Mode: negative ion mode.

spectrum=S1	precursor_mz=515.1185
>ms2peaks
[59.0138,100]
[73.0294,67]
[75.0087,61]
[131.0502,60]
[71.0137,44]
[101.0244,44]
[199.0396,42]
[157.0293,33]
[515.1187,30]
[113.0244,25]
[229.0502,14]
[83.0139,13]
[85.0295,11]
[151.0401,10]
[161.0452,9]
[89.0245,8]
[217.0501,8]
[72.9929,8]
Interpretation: Fragments with one fitting formula: 113.0244 C5H5O3-, 101.0244 C4H5O3-, 89.0245 C3H5O3-, 85.0295 C4H5O2-, 83.0139 C4H3O2-, 75.0087 C2H3O3-, 73.0294 C3H5O2-, 72.9929 C2HO3-, 71.0137 C3H3O2-, 59.0138 C2H3O2-. Ranked ion formulas (unconfirmed): C19H24N4O11P- (score 0.30, explains 94%). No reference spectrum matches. Collision energy 27.5.

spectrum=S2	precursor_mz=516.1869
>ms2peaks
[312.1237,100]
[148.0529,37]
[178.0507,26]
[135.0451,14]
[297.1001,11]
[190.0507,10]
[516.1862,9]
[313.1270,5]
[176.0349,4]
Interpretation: C26H30NO10-; most likely C26H31NO10 as [M-H]-. No structure assigned. Collision energy 27.5.

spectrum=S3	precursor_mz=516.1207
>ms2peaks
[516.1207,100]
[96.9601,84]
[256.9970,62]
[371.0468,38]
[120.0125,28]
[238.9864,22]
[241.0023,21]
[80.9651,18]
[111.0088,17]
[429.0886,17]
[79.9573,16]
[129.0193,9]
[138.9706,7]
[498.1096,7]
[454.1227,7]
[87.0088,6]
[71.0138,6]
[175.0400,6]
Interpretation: Fragments with one fitting formula: 111.0088 C5H3O3-, 87.0088 C3H3O3-, 71.0138 C3H3O2-. No formula scored well. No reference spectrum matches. Collision energy 27.5.

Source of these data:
Source given for the study: Bassia scoparia
MS platform: Q Exactive
Study: Reference metabolome of Bassia scoparia, several tissues, redundant spectra removed
